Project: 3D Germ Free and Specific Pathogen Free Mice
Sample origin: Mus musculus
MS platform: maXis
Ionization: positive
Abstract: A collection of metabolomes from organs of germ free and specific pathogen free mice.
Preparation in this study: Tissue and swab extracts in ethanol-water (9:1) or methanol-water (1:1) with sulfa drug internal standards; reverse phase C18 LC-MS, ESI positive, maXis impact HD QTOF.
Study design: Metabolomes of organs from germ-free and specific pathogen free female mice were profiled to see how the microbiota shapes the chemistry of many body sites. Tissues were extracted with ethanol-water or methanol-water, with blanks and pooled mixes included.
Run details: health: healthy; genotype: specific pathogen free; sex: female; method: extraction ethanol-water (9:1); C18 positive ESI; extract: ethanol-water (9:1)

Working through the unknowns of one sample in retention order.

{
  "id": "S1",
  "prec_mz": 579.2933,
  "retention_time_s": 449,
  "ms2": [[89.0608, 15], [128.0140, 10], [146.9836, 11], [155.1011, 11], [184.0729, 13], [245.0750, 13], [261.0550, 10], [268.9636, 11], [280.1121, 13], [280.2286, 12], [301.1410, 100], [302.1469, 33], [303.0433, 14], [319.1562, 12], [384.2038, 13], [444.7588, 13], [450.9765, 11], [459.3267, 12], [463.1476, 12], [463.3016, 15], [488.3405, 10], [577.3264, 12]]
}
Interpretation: Tentative composition C32H44NaO8+. A better scan would help confirm this.

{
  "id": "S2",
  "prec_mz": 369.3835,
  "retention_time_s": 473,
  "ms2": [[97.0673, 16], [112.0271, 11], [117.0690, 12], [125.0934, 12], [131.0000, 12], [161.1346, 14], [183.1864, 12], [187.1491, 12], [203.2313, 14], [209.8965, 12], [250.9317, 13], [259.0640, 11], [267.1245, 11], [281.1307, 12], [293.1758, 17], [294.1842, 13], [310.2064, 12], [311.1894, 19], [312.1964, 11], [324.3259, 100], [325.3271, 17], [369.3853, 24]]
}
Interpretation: Tentative composition C23H49N2O+. Some main peaks are unassigned, so the spectrum may be mixed.

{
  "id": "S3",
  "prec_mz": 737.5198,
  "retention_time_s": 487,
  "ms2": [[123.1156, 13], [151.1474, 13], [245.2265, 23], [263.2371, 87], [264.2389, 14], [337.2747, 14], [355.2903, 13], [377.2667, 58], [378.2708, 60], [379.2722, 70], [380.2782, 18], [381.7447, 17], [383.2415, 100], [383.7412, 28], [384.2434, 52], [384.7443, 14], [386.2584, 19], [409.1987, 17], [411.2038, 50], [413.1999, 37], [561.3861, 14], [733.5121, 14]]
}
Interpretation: Tentative composition C39H75N2NaO7P+. Another ion of the same compound would help confirm this.
Fragment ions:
- 411.2038: C18H33N2NaO5P+
- 409.1987: C19H33NNaO5P+•
- 263.2371: C18H31O+
- 245.2265: C18H29+
- 151.1474: C11H19+

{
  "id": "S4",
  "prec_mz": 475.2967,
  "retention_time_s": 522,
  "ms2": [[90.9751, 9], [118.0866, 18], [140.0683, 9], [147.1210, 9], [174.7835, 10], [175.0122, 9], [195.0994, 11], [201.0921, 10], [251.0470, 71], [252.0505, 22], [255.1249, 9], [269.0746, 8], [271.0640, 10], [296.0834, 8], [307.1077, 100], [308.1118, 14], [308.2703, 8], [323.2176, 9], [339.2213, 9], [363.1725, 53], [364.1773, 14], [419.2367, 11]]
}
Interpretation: C28H44O4P+; most likely C28H43O4P as [M+H]+. No structure assigned. Class: Organic phosphoric acids and derivatives.
Fragment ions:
- 419.2367: C24H36O4P+ (C4H8 lost)
- 363.1725: C20H28O4P+ (C8H16 lost)
- 307.1077: C16H20O4P+ (C12H24 lost)
- 251.0470: C12H12O4P+
Chance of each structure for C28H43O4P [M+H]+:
- 30% CC(C)(C)CC(C)(C)c1ccc(OP(=O)(O)Oc2ccc(C(C)(C)CC(C)(C)C)cc2)cc1
- 13% bis(2,4-ditert-butylphenyl) hydrogen phosphate, CC(C)(C)c1ccc(OP(=O)(O)Oc2ccc(C(C)(C)C)cc2C(C)(C)C)c(C(C)(C)C)c1
- 6% bis(4-tert-butylphenyl) 2-ethylhexyl phosphate, CCCCC(CC)COP(=O)(Oc1ccc(C(C)(C)C)cc1)Oc1ccc(C(C)(C)C)cc1
- 51% none of these

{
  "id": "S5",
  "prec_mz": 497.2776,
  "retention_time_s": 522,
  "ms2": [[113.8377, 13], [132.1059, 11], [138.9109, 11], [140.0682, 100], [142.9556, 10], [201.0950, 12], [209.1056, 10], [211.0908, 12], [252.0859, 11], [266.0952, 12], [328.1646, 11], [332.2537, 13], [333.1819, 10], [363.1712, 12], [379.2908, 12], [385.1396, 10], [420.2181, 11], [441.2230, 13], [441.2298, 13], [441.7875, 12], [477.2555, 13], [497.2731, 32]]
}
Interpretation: Tentative composition C28H43NaO4P+. Another ion of the same compound would help confirm this. Some main peaks are unassigned, so the spectrum may be mixed.

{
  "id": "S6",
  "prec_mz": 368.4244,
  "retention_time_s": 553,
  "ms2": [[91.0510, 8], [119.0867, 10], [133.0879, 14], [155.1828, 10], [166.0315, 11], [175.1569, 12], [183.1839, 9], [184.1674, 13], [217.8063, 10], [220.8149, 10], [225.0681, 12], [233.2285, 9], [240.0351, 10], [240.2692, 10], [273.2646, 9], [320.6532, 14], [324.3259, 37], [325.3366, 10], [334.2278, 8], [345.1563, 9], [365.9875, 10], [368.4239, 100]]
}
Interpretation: Tentative composition C25H54N+. Some main peaks are unassigned, so the spectrum may be mixed.

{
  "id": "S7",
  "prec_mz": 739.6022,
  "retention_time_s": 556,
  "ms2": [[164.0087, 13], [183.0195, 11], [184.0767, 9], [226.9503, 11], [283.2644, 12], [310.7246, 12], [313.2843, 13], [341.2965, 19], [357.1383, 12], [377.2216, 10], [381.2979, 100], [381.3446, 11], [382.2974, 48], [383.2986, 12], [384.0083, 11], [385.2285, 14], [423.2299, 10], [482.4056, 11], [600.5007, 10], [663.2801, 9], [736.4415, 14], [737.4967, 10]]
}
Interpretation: Ion formula C42H84NaO8+; adduct and structure open. A better scan would help confirm this. Some main peaks are unassigned, so the spectrum may be mixed.

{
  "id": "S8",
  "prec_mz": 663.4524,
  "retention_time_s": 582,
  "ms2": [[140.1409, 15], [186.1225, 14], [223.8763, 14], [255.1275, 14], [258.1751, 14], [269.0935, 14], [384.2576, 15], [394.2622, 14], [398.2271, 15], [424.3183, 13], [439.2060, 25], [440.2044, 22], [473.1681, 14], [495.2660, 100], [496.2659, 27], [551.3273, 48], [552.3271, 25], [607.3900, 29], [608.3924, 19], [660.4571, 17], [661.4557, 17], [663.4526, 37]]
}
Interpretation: [M+H]+ of C42H63O4P; a weak lead is Tris(2,4-di-tert-butylphenyl)phosphate, CC(C)(C)c1ccc(OP(=O)(Oc2ccc(C(C)(C)C)cc2C(C)(C)C)Oc2ccc(C(C)(C)C)cc2C(C)(C)C)c(C(C)(C)C)c1 or something close to it.

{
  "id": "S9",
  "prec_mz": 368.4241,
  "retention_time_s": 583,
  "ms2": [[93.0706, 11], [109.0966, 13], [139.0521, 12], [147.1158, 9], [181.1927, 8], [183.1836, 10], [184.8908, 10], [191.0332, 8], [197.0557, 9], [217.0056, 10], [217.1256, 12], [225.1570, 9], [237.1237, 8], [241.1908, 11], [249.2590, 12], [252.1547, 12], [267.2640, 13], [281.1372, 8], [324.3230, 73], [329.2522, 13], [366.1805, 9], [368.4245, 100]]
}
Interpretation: Tentative composition C25H54N+. A better scan would help confirm this. Some main peaks are unassigned, so the spectrum may be mixed.

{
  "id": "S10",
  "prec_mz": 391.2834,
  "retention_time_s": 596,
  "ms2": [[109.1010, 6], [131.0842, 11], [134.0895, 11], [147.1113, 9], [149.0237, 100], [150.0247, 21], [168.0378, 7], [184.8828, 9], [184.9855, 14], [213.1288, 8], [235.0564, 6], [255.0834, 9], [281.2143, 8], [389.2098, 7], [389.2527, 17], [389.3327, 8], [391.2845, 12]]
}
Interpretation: C24H39O4+; most likely C24H38O4 as [M+H]+. No structure assigned. Class: Benzene and substituted derivatives.
Fragment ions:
- 391.2845: C24H39O4+ precursor
- 149.0237: C8H5O3+
- 109.1010: C8H13+

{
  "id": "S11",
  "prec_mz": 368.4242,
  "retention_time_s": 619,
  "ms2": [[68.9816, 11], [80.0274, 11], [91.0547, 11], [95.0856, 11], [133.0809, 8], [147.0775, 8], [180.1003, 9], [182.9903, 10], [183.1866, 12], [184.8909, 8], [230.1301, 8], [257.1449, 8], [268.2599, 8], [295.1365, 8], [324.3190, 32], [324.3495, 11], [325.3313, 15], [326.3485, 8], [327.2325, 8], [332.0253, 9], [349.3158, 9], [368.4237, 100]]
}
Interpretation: Tentative composition C25H54N+. A better scan would help confirm this.

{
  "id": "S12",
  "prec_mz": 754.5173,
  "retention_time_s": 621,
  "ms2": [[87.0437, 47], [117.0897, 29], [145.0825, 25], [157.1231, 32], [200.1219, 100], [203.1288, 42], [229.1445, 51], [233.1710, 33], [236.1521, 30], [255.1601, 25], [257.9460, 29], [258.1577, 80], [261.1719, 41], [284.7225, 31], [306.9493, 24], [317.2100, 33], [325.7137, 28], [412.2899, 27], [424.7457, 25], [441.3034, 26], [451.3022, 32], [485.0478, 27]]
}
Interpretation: Small ions: 157.1231 C9H17O2+, 87.0437 C4H7O2+.

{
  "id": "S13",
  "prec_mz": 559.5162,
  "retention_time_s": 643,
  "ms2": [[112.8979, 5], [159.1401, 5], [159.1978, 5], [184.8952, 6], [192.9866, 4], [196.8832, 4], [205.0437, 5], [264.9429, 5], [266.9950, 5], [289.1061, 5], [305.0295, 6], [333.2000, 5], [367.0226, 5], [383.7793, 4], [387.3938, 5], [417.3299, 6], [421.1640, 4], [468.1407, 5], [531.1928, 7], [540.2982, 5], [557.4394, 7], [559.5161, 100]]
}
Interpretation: Tentative composition C34H68N2NaO2+. Another ion of the same compound would help confirm this.

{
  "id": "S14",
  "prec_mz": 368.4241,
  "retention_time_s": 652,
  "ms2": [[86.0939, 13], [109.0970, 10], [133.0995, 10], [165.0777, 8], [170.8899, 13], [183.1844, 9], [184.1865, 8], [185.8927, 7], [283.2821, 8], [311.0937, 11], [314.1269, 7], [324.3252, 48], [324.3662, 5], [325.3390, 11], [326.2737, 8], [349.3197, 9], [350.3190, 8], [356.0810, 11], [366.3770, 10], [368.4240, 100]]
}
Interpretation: Tentative composition C25H54N+. A better scan would help confirm this. Some main peaks are unassigned, so the spectrum may be mixed.

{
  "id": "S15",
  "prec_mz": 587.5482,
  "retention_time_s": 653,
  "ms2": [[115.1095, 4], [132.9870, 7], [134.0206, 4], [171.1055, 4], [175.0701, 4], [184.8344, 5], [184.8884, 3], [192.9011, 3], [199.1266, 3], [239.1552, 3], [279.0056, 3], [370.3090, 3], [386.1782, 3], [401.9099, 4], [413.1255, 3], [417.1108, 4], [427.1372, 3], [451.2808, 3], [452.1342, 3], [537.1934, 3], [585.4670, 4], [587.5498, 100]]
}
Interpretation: Tentative composition C36H72N2NaO2+. Another ion of the same compound would help confirm this.

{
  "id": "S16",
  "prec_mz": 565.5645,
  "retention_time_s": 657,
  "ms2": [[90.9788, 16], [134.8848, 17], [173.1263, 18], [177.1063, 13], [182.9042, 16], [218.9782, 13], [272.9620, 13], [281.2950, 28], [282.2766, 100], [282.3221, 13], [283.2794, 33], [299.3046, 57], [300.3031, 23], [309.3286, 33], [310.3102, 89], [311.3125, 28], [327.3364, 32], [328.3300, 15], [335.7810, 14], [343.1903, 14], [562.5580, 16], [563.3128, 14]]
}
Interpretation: Tentative composition C36H73N2O2+. Some main peaks are unassigned, so the spectrum may be mixed.

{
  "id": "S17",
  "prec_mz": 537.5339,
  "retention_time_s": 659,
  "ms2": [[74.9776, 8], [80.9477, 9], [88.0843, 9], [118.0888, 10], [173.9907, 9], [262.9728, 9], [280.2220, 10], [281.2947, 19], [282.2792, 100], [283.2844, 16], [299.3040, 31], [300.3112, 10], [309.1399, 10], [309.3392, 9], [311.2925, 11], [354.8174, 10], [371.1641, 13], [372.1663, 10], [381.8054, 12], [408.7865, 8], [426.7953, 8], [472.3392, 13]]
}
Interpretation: Tentative composition C34H69N2O2+. Class: Fatty Acyls.
Fragment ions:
- 311.2925: C20H39O2+
- 299.3040: C18H39N2O+
- 282.2792: C18H36NO+
- 281.2947: C18H37N2+
Chance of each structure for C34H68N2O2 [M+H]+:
- 31% N-[2-(hexadecanoylamino)ethyl]hexadecanamide, CCCCCCCCCCCCCCCC(=O)NCCNC(=O)CCCCCCCCCCCCCCC
- 5% 2-hexyl-N-[2-(2-hexyldecanoylamino)ethyl]decanamide, CCCCCCCCC(CCCCCC)C(=O)NCCNC(=O)C(CCCCCC)CCCCCCCC
- 64% none of these

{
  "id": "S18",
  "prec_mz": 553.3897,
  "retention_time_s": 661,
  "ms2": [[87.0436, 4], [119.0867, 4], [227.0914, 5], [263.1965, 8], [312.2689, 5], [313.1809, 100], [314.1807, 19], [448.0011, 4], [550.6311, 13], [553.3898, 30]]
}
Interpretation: Tentative composition C30H58NaO5S+. A better scan would help confirm this.
Fragment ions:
- 553.3898: C30H58NaO5S+ precursor
- 313.1809: C15H30NaO3S+
- 263.1965: C15H28NaO2+
- 87.0436: C4H7O2+
Chance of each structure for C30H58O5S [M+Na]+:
- 24% Didodecyl 3,3'-sulphinylbispropionate, CCCCCCCCCCCCOC(=O)CC[S+]([O-])CCC(=O)OCCCCCCCCCCCC
- 76% none of these

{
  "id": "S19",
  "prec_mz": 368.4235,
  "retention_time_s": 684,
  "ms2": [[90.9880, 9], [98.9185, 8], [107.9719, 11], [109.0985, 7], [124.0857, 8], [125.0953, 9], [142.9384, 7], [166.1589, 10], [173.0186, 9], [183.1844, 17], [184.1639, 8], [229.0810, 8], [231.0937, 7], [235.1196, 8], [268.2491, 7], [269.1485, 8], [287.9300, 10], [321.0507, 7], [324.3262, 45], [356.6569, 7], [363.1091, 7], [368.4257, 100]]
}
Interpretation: Tentative composition C25H54N+. A better scan would help confirm this.

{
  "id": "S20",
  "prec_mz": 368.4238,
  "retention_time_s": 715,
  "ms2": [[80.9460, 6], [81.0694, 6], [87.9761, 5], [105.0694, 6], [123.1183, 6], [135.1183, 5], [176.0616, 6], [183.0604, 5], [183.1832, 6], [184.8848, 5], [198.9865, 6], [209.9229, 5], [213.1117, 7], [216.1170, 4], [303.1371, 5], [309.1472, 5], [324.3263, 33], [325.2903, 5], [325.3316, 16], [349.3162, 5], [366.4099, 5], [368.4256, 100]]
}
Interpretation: Tentative composition C25H54N+. A better scan would help confirm this.

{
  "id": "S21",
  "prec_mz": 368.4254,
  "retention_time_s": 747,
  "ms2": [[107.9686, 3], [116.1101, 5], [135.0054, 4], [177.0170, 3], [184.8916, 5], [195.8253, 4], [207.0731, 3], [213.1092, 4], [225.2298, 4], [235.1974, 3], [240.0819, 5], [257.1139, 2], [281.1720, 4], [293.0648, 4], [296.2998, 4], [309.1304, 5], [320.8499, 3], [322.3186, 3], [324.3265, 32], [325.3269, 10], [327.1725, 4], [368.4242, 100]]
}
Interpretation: Tentative composition C25H54N+. A better scan would help confirm this.

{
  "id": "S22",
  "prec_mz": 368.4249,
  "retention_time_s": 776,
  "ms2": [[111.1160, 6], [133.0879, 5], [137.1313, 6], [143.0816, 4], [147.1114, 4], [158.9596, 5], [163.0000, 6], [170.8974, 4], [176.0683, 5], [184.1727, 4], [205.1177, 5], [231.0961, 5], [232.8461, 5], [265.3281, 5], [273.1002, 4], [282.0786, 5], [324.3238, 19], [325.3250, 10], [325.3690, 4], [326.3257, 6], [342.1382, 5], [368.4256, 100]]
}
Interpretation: Tentative composition C25H54N+.

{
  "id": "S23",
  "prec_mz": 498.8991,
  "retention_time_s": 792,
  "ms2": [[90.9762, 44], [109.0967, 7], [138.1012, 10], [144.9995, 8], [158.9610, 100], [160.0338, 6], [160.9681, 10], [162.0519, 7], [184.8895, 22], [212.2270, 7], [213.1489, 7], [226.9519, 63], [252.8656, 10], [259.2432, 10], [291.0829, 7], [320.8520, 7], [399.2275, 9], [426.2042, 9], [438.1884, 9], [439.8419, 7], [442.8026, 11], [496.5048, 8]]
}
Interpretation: Reads as inorganic or metal-containing ion.
